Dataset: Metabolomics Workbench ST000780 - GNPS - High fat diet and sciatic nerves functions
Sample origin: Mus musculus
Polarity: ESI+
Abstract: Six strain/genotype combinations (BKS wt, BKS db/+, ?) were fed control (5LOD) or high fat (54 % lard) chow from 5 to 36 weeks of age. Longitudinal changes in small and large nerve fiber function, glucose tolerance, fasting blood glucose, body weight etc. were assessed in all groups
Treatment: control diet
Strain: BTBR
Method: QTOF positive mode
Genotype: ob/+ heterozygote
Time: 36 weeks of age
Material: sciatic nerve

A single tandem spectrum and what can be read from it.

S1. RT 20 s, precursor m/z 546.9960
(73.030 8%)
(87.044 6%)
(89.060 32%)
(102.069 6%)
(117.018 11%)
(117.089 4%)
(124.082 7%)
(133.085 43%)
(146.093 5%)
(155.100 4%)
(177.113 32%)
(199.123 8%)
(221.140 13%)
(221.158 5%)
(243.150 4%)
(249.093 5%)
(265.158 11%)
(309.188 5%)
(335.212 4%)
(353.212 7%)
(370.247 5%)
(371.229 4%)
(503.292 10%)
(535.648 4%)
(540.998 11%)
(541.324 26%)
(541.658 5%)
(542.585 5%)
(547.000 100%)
Low-mass fragments fit 89.060 C4H9O2+, 87.044 C4H7O2+, 73.030 C3H5O2+. Commonly read as 89.060 (polyethylene glycol unit), though other structures fit.
